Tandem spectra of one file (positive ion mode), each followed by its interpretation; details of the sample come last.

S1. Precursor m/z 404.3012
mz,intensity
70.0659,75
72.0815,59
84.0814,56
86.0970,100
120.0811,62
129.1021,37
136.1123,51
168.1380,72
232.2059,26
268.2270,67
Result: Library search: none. Formula candidates: C21H42NO6+, score 0.70. Assuming C21H42NO6+: main product ions: 268.2270 C16H30NO2+, 168.1380 C10H18NO+. Observed at 162 s.

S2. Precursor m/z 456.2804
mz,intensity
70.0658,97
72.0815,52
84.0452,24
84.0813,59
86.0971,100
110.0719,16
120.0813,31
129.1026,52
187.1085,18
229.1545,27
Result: Best ion formula, uncertain: C21H38N5O6+. Observed at 145 s.
Peaks: 70.0658 C4H8N+; 72.0815 C4H10N+; 84.0452 C4H6NO+; 84.0813 C5H10N+; 86.0971 C5H12N+; 110.0719 C5H8N3+; 120.0813 C8H10N+; 129.1026 C6H13N2O+; 187.1085 C8H15N2O3+; 229.1545 C11H21N2O3+

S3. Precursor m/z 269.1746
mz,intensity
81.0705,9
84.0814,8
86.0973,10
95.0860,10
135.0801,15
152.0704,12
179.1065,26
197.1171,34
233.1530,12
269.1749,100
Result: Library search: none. No formula scored well. Mass differences fit 2 H2O to 233.1530. By mass alone: 95.0860 C7H11+, 86.0973 C5H12N+, 84.0814 C5H10N+, 81.0705 C6H9+. Possible markers: 86.0973 (leucine or isoleucine immonium), 84.0814 (lysine or pipecolate immonium). Observed at 153 s.

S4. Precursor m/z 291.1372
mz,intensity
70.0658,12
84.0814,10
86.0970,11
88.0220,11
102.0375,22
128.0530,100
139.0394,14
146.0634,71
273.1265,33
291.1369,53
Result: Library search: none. Formula candidates: C12H23N2O4S+, score 0.89. The first would be C12H22N2O4S as [M+H]+. Assuming C12H23N2O4S+: assigned ions: 273.1265 C12H21N2O3S+, 146.0634 C6H12NOS+, 139.0394 C7H7O3+, 128.0530 C6H10NS+, 102.0375 C4H8NS+, 88.0220 C3H6NS+, 86.0970 C5H12N+, 84.0814 C5H10N+, 70.0658 C4H8N+. Mass differences fit H2O to 273.1265. Observed at 115 s.

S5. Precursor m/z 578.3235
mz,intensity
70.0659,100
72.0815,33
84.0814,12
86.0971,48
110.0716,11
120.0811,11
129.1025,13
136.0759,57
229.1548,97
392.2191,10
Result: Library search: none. No formula scored well. By mass alone: 136.0759 C8H10NO+, 129.1025 C6H13N2O+, 120.0811 C8H10N+, 86.0971 C5H12N+, 84.0814 C5H10N+, 72.0815 C4H10N+, 70.0659 C4H8N+. Possible markers: 136.0759 (tyrosine immonium), 86.0971 (leucine or isoleucine immonium), 70.0659 (proline immonium). Observed at 162 s.

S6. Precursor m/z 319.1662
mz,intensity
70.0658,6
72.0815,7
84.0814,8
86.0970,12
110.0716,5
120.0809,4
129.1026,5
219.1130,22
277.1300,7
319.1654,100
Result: Best ion formula, uncertain: C17H23N2O4+. Observed at 127 s.
Peaks: 70.0658 C4H8N+; 72.0815 C4H10N+; 84.0814 C5H10N+; 86.0970 C5H12N+; 120.0809 C8H10N+; 129.1026 C6H13N2O+; 219.1130 C12H15N2O2+; 277.1300 C15H19NO4+•; 319.1654 C17H23N2O4+ precursor

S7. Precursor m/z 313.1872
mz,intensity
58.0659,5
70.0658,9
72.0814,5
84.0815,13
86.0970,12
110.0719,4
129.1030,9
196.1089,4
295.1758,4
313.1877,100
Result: Best ion formula, uncertain: C14H25N4O4+. Observed at 127 s.
Peaks: 58.0659 C3H8N+; 70.0658 C4H8N+; 72.0814 C4H10N+; 84.0815 C5H10N+; 86.0970 C5H12N+; 110.0719 C5H8N3+; 129.1030 C6H13N2O+; 196.1089 C9H14N3O2+; 295.1758 C14H23N4O3+ (loss of H2O); 313.1877 C14H25N4O4+ precursor

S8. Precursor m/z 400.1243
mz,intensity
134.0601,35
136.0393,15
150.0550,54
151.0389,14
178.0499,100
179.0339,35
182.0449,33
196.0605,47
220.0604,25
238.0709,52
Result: Ion formula C17H22NO10+; adduct and structure open. Observed at 129 s.
Chance of each structure: CC(=O)NC1C(O)C=C(C(=O)O)OC1C(OC(C)=O)C(COC(C)=O)OC(C)=O as [M+H-H2O]+ (0.30); CC(=O)OCC(OC(C)=O)C(OC(C)=O)C1OC(C(=O)O)=CC2OC(C)=NC21 as [M+H]+ (0.23); CC(=O)NC1C(C(=O)CC(=O)O)OC(COC(C)=O)C(OC(C)=O)C1OC(C)=O as [M+H-H2O]+ (0.03); none of these (0.44)
Peaks: 134.0601 C8H8NO+; 136.0393 C7H6NO2+; 150.0550 C8H8NO2+; 151.0389 C8H7O3+; 178.0499 C9H8NO3+; 179.0339 C9H7O4+; 182.0449 C8H8NO4+; 196.0605 C9H10NO4+; 220.0604 C11H10NO4+; 238.0709 C11H12NO5+

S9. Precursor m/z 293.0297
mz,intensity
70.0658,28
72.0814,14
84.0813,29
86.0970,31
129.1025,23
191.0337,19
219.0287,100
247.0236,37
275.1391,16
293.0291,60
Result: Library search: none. Formula candidates: C7H15KN2O6P+, score 0.25. Mass differences fit CH2O2 to 247.0236, C2H2O3 to 219.0287. By mass alone: 86.0970 C5H12N+, 84.0813 C5H10N+, 72.0814 C4H10N+, 70.0658 C4H8N+. Possible markers: 86.0970 (leucine or isoleucine immonium), 84.0813 (lysine or pipecolate immonium), 70.0658 (proline immonium). Observed at 128 s.

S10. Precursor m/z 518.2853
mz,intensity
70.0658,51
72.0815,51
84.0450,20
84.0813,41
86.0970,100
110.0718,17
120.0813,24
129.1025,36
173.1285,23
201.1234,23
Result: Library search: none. Formula candidates: C27H40N3O7+, score 0.16. By mass alone: 129.1025 C6H13N2O+, 120.0813 C8H10N+, 86.0970 C5H12N+, 84.0813 C5H10N+, 84.0450 C4H6NO+, 72.0815 C4H10N+, 70.0658 C4H8N+. Possible markers: 120.0813 (phenylalanine immonium), 86.0970 (leucine or isoleucine immonium), 84.0813 (lysine or pipecolate immonium). Observed at 152 s.

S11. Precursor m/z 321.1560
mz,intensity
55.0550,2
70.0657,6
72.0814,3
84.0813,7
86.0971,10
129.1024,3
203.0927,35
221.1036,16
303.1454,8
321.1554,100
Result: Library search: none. Formula candidates: C15H21N4O4+, score 0.89. The first would be C15H20N4O4 as [M+H]+. Assuming C15H21N4O4+: main product ions: 303.1454 C15H19N4O3+, 221.1036 C10H13N4O2+, 203.0927 C10H11N4O+, 129.1024 C6H13N2O+, 86.0971 C5H12N+, 84.0813 C5H10N+, 72.0814 C4H10N+, 70.0657 C4H8N+, 55.0550 C4H7+. Mass differences fit H2O to 303.1454. Observed at 124 s.

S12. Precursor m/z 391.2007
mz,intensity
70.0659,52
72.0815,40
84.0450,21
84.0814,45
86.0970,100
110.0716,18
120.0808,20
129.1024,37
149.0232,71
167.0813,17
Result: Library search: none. Formula candidates: C24H27N2O3+, score 0.53. The first would be C24H26N2O3 as [M+H]+. Assuming C24H27N2O3+: fragments: 167.0813 C8H11N2O2+, 149.0232 C8H5O3+, 129.1024 C6H13N2O+, 120.0808 C8H10N+, 86.0970 C5H12N+, 84.0814 C5H10N+, 84.0450 C4H6NO+, 72.0815 C4H10N+, 70.0659 C4H8N+. Observed at 128 s.

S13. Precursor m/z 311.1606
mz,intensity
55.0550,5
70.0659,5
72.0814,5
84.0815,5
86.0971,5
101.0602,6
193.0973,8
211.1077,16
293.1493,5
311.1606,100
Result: Best ion formula, uncertain: C15H23N2O5+. The call may need more than this one scan. Observed at 129 s.
Peaks: 55.0550 C4H7+; 70.0659 C4H8N+; 72.0814 C4H10N+; 84.0815 C5H10N+; 86.0971 C5H12N+; 101.0602 C5H9O2+; 193.0973 C10H13N2O2+; 211.1077 C10H15N2O3+; 293.1493 C15H21N2O4+ (loss of H2O); 311.1606 C15H23N2O5+ precursor

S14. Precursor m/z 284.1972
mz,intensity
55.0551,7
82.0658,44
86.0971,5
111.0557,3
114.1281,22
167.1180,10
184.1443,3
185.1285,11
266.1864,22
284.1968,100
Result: Best ion formula, uncertain: C14H26N3O3+. Observed at 163 s.
Peaks: 55.0551 C4H7+; 82.0658 C5H8N+; 86.0971 C5H12N+; 111.0557 C5H7N2O+; 114.1281 C7H16N+; 167.1180 C9H15N2O+; 184.1443 C9H18N3O+; 185.1285 C9H17N2O2+ (loss of C5H9NO); 266.1864 C14H24N3O2+ (loss of H2O); 284.1968 C14H26N3O3+ precursor

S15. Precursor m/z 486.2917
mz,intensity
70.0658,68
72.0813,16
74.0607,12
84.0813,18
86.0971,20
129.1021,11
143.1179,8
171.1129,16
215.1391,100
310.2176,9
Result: Ion C22H40N5O7+, likely [M+H]+ of C22H39N5O7; structure open. Observed at 120 s.
Peaks: 70.0658 C4H8N+; 72.0813 C4H10N+; 74.0607 C3H8NO+; 84.0813 C5H10N+; 86.0971 C5H12N+; 129.1021 C6H13N2O+; 143.1179 C7H15N2O+; 171.1129 C8H15N2O2+; 215.1391 C10H19N2O3+

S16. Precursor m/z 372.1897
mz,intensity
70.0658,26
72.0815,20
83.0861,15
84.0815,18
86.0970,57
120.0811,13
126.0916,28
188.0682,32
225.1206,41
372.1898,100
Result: Tentatively Ala-Leu-Phe, CC(C)CC(NC(=O)C(C)N)C(=O)NC(Cc1ccccc1)C(=O)O or a related isomer (C18H27N3O4, [M+Na]+). Another ion of the same compound would help confirm this. Observed at 167 s.
Peaks: 70.0658 C4H8N+; 72.0815 C4H10N+; 83.0861 C6H11+; 84.0815 C5H10N+; 86.0970 C5H12N+; 120.0811 C8H10N+; 126.0916 C7H12NO+; 188.0682 C9H11NNaO2+; 225.1206 C9H18N2NaO3+; 372.1898 C18H27N3NaO4+ precursor

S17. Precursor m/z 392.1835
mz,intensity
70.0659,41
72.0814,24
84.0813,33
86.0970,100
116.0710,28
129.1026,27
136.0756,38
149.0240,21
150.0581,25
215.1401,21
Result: Tentatively Glu-Leu-Met, CSCCC(NC(=O)C(CC(C)C)NC(=O)C(N)CCC(=O)O)C(=O)O or a related isomer (C16H29N3O6S, [M+H]+). This scan alone may not settle the call. Observed at 126 s.
Chance of each structure for C16H29N3O6S [M+H]+: Glu-Leu-Met, CSCCC(NC(=O)C(CC(C)C)NC(=O)C(N)CCC(=O)O)C(=O)O (0.33); none of these (0.67)
Peaks: 70.0659 C4H8N+; 72.0814 C4H10N+; 84.0813 C5H10N+; 86.0970 C5H12N+; 116.0710 C5H10NO2+; 129.1026 C6H13N2O+; 136.0756 C8H10NO+; 149.0240 C8H5O3+; 150.0581 C5H12NO2S+; 215.1401 C10H19N2O3+

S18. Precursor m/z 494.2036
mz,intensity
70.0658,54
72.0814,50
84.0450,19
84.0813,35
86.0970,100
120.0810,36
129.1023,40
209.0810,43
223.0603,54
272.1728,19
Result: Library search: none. No formula scored well. By mass alone: 120.0810 C8H10N+, 86.0970 C5H12N+, 84.0813 C5H10N+, 84.0450 C4H6NO+, 72.0814 C4H10N+, 70.0658 C4H8N+. Possible markers: 120.0810 (phenylalanine immonium), 86.0970 (leucine or isoleucine immonium), 84.0813 (lysine or pipecolate immonium). Observed at 162 s.

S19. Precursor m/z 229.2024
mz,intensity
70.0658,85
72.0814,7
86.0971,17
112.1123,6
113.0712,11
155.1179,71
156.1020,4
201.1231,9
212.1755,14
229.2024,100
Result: Best ion formula, uncertain: C11H25N4O+. The call may need more than this one scan. Observed at 143 s.
Chance of each structure for C11H24N4O [M+H]+: NCCCNCCCCN1CCCNC1=O (in silico) (0.11); none of these (0.89)
Peaks: 70.0658 C4H8N+; 72.0814 C4H10N+; 86.0971 C5H12N+; 112.1123 C7H14N+; 113.0712 C5H9N2O+; 155.1179 C8H15N2O+ (loss of C3H10N2); 212.1755 C11H22N3O+ (loss of NH3); 229.2024 C11H25N4O+ precursor

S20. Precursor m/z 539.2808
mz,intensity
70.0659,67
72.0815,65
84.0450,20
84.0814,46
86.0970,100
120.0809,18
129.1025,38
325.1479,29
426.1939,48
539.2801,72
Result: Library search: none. No formula scored well. By mass alone: 129.1025 C6H13N2O+, 120.0809 C8H10N+, 86.0970 C5H12N+, 84.0814 C5H10N+, 84.0450 C4H6NO+, 72.0815 C4H10N+, 70.0659 C4H8N+. Possible markers: 120.0809 (phenylalanine immonium), 86.0970 (leucine or isoleucine immonium), 84.0814 (lysine or pipecolate immonium). Observed at 147 s.

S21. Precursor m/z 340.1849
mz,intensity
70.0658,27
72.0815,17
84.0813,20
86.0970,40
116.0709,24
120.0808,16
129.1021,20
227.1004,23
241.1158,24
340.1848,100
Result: Ion C14H27N3NaO5+, likely [M+Na]+ of C14H27N3O5; structure open. Observed at 117 s.
Peaks: 70.0658 C4H8N+; 72.0815 C4H10N+; 84.0813 C5H10N+; 86.0970 C5H12N+; 116.0709 C5H10NO2+; 120.0808 C8H10N+; 129.1021 C6H13N2O+; 227.1004 C8H16N2NaO4+; 241.1158 C9H18N2NaO4+ (loss of C5H9NO); 340.1848 C14H27N3NaO5+ precursor

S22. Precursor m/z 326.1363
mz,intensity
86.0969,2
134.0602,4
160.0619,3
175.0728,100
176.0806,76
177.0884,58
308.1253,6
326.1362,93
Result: Likely CN(Cc1cnc2nc(N)nc(N)c2n1)c1ccc(C(=O)O)cc1 (C15H15N7O2, [M+H]+). Class: Pteridines and derivatives. Observed at 146 s.
Chance of each structure for C15H15N7O2 [M+H]+: CN(Cc1cnc2nc(N)nc(N)c2n1)c1ccc(C(=O)O)cc1 (0.74); none of these (0.26)
Peaks: 175.0728 C7H7N6+ (*Cc1cnc2nc(N)nc(N)c2n1); 176.0806 C7H8N6+•; 177.0884 C7H9N6+ (*Cc1cnc2nc(N)nc(N)c2n1); 308.1253 C15H14N7O+ (loss of H2O); 326.1362 C15H16N7O2+ precursor

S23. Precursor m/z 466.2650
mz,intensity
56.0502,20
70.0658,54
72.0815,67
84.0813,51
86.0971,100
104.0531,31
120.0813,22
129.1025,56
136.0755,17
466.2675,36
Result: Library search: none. No formula scored well. By mass alone: 129.1025 C6H13N2O+, 120.0813 C8H10N+, 86.0971 C5H12N+, 84.0813 C5H10N+, 72.0815 C4H10N+, 70.0658 C4H8N+, 56.0502 C3H6N+. Possible markers: 120.0813 (phenylalanine immonium), 86.0971 (leucine or isoleucine immonium), 84.0813 (lysine or pipecolate immonium). Observed at 140 s.

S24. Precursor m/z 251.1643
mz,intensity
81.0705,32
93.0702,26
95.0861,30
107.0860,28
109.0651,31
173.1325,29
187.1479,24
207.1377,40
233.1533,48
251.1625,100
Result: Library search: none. No formula scored well. Mass differences fit H2O to 233.1533, CH2O2 + H2O to 187.1479. By mass alone: 173.1325 C13H17+, 109.0651 C7H9O+, 107.0860 C8H11+, 95.0861 C7H11+, 93.0702 C7H9+, 81.0705 C6H9+. Observed at 135 s.

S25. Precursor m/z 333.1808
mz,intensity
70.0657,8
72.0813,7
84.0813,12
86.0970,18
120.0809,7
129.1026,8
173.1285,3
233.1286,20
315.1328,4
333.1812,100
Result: Best ion formula, uncertain: C18H25N2O4+. Another ion of the same compound would help confirm this. Observed at 145 s.
Peaks: 70.0657 C4H8N+; 72.0813 C4H10N+; 84.0813 C5H10N+; 86.0970 C5H12N+; 120.0809 C8H10N+; 129.1026 C6H13N2O+; 173.1285 C8H17N2O2+; 233.1286 C13H17N2O2+; 333.1812 C18H25N2O4+ precursor

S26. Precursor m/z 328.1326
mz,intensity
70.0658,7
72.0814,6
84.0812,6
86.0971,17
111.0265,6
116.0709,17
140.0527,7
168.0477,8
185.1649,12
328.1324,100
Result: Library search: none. Formula candidates: C14H22N3O4S+, score 0.52. The first would be C14H21N3O4S as [M+H]+. Assuming C14H22N3O4S+: fragments: 168.0477 C8H10NOS+, 140.0527 C7H10NS+, 116.0709 C5H10NO2+, 111.0265 C6H7S+, 86.0971 C5H12N+, 84.0812 C5H10N+, 72.0814 C4H10N+, 70.0658 C4H8N+. Observed at 104 s.

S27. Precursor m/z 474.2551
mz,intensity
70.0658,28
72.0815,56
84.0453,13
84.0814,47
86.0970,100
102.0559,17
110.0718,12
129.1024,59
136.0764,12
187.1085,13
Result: Best ion formula, uncertain: C20H36N5O8+. This scan alone may not settle the call. Observed at 132 s.
Peaks: 70.0658 C4H8N+; 72.0815 C4H10N+; 84.0453 C4H6NO+; 84.0814 C5H10N+; 86.0970 C5H12N+; 102.0559 C4H8NO2+; 110.0718 C5H8N3+; 129.1024 C6H13N2O+; 136.0764 C8H10NO+; 187.1085 C8H15N2O3+

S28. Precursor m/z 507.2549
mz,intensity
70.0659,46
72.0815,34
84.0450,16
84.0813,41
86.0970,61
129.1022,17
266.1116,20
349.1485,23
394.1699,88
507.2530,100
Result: Ion C21H36N6NaO7+, likely [M+Na]+ of C21H36N6O7; structure open. Another ion of the same compound would help confirm this. Observed at 133 s.
Peaks: 70.0659 C4H8N+; 72.0815 C4H10N+; 84.0450 C4H6NO+; 84.0813 C5H10N+; 86.0970 C5H12N+; 129.1022 C6H13N2O+; 266.1116 C10H17N3NaO4+; 394.1699 C15H25N5NaO6+; 507.2530 C21H36N6NaO7+ precursor

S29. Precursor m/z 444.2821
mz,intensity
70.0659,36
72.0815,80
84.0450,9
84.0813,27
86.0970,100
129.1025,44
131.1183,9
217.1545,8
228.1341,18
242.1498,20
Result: Best ion formula, uncertain: C20H38N5O6+. Observed at 139 s.
Peaks: 70.0659 C4H8N+; 72.0815 C4H10N+; 84.0450 C4H6NO+; 84.0813 C5H10N+; 86.0970 C5H12N+; 129.1025 C6H13N2O+; 131.1183 C6H15N2O+; 217.1545 C10H21N2O3+; 228.1341 C10H18N3O3+; 242.1498 C11H20N3O3+

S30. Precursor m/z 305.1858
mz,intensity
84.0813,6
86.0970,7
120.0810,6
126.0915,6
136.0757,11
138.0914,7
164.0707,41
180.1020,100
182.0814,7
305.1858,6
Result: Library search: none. Formula candidates: C17H25N2O3+, score 0.65. The first would be C17H24N2O3 as [M+H]+. Assuming C17H25N2O3+: fragment formulas: 182.0814 C9H12NO3+, 180.1020 C10H14NO2+, 164.0707 C9H10NO2+, 138.0914 C8H12NO+, 136.0757 C8H10NO+, 126.0915 C7H12NO+, 120.0810 C8H10N+, 86.0970 C5H12N+, 84.0813 C5H10N+. Observed at 161 s.

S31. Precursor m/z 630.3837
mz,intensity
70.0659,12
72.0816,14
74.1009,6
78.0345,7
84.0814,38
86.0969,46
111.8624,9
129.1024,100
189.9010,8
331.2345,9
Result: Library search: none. No formula scored well. By mass alone: 129.1024 C6H13N2O+, 86.0969 C5H12N+, 84.0814 C5H10N+, 78.0345 C5H4N+, 72.0816 C4H10N+, 70.0659 C4H8N+. Possible markers: 86.0969 (leucine or isoleucine immonium), 84.0814 (lysine or pipecolate immonium). Observed at 135 s.

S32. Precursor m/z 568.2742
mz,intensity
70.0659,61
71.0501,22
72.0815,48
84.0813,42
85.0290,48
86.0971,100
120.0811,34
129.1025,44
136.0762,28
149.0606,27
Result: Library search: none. No formula scored well. By mass alone: 136.0762 C8H10NO+, 129.1025 C6H13N2O+, 120.0811 C8H10N+, 86.0971 C5H12N+, 85.0290 C4H5O2+, 84.0813 C5H10N+, 72.0815 C4H10N+, 70.0659 C4H8N+. Possible markers: 136.0762 (tyrosine immonium), 120.0811 (phenylalanine immonium), 86.0971 (leucine or isoleucine immonium). Observed at 164 s.

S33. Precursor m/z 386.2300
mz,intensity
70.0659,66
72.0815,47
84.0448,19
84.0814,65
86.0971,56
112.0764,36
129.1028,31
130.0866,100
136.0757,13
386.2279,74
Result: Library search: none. No formula scored well. By mass alone: 130.0866 C6H12NO2+, 129.1028 C6H13N2O+, 112.0764 C6H10NO+, 86.0971 C5H12N+, 84.0814 C5H10N+, 84.0448 C4H6NO+, 72.0815 C4H10N+, 70.0659 C4H8N+. Possible markers: 86.0971 (leucine or isoleucine immonium), 84.0814 (lysine or pipecolate immonium), 84.0448 (glutamate or glutamine fragment). Observed at 125 s.

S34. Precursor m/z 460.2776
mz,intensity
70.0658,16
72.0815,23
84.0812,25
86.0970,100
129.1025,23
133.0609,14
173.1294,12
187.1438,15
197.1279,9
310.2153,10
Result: Ion C20H38N5O7+, likely [M+H]+ of C20H37N5O7; structure open. This scan alone may not settle the call. Observed at 121 s.
Peaks: 70.0658 C4H8N+; 72.0815 C4H10N+; 84.0812 C5H10N+; 86.0970 C5H12N+; 129.1025 C6H13N2O+; 133.0609 C4H9N2O3+; 173.1294 C8H17N2O2+; 187.1438 C9H19N2O2+; 197.1279 C10H17N2O2+

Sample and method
Organism or sample type: Homo sapiens
Instrument: Q Exactive
This injection: material: feces; extract: methanol-water (1:1); method: C18 reverse phase, ESI positive, Q Exactive; time: visit T3; clinical group: rheumatoid arthritis; treatment: anti-inflammatory diet
Title: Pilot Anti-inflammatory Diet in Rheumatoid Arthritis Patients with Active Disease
Tags: rheumatoid arthritis, diet
